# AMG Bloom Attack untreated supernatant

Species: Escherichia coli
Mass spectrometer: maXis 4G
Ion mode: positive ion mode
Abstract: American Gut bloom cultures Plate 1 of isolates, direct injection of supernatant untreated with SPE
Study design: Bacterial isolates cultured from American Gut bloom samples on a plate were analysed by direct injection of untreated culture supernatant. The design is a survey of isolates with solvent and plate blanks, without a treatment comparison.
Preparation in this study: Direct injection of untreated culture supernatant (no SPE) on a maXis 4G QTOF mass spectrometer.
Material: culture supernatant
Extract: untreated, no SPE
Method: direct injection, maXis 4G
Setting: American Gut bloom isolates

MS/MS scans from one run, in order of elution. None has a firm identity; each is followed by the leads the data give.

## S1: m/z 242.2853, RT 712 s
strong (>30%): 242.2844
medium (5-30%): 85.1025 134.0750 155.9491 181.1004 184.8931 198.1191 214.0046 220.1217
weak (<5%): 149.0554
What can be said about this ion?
Ion formula C16H36N+; adduct and structure open.

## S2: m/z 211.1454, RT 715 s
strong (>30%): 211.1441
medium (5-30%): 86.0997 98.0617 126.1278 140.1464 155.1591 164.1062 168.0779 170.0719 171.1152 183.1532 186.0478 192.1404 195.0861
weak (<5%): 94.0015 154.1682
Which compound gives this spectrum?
Ion formula probably C11H19N2O2+.

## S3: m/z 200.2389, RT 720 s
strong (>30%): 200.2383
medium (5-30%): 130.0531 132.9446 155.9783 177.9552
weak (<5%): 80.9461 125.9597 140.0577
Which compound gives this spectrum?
Ion formula probably C13H30N+.

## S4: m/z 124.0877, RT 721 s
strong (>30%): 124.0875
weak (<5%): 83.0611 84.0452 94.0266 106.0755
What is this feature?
Ion formula C6H10N3+; adduct and structure open. A better scan would help confirm this.

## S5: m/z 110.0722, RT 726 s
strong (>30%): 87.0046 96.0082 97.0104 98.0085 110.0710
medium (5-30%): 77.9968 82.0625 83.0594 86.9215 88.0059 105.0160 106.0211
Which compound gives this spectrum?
Ion formula probably C5H8N3+. A better scan would help confirm this. Some main peaks are unassigned, so the spectrum may be mixed.

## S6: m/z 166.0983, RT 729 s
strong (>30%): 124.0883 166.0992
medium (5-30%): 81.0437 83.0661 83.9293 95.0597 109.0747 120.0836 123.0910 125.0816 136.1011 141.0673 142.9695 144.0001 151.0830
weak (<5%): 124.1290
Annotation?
Ion formula probably C8H12N3O+. A better scan would help confirm this.

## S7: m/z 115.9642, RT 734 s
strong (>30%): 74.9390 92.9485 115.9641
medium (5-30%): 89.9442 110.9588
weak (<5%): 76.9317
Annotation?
Likely inorganic or metal-containing ion.

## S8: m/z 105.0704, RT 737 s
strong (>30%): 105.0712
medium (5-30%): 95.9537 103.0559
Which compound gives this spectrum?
Ion formula C8H9+; adduct and structure open. A better scan would help confirm this.

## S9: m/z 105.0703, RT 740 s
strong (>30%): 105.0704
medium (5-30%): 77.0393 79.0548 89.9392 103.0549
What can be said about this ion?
Ion formula C8H9+; adduct and structure open.

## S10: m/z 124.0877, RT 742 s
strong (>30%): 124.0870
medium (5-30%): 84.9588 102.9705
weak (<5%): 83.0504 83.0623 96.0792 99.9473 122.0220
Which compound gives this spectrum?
Ion formula probably C6H10N3+.

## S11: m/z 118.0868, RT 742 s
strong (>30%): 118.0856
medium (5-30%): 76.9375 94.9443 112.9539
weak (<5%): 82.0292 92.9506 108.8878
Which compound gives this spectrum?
Ion formula probably C5H12NO2+.

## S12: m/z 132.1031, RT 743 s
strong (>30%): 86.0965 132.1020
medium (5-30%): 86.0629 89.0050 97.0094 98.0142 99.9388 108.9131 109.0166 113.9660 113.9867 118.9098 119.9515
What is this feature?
C6H14NO2+; most likely C6H13NO2 as [M+H]+. No structure assigned. Some main peaks are unassigned, so the spectrum may be mixed.

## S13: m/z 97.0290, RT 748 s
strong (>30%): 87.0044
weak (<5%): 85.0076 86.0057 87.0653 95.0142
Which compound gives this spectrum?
Ion formula C5H5O2+; adduct and structure open. A better scan would help confirm this. Some main peaks are unassigned, so the spectrum may be mixed.

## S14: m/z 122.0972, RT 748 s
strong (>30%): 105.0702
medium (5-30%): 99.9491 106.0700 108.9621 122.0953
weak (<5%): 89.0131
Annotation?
Ion formula C8H12N+; adduct and structure open. Class: Benzene and substituted derivatives. A better scan would help confirm this.
Assigned peaks: 105.0702: C8H9+

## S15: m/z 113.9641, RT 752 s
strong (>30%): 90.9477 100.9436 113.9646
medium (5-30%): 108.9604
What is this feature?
Likely inorganic or metal-containing ion.

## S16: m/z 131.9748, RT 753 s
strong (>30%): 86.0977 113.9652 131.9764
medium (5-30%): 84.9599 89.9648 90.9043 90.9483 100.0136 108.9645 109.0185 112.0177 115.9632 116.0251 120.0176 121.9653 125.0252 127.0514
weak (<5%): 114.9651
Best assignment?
Probably not a sample metabolite as such: iron adduct ion, FeC2H6NO2+.

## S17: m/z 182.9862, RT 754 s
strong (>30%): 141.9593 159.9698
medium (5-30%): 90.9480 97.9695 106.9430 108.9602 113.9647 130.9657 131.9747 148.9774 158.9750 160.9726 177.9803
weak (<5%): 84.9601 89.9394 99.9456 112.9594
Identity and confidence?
Likely inorganic or metal-containing ion.

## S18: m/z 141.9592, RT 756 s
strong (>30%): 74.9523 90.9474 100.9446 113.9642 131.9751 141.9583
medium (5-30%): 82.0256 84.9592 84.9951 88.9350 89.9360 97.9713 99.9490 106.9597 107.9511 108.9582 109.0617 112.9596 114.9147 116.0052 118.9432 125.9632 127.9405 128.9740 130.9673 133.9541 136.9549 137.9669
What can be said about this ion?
Likely inorganic or metal-containing ion.

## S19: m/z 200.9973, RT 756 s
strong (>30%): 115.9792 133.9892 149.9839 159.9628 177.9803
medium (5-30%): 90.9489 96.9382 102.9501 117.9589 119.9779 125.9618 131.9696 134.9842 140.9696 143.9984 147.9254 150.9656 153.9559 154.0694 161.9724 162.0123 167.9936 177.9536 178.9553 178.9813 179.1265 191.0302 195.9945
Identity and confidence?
Likely inorganic or metal-containing ion. A better scan would help confirm this.
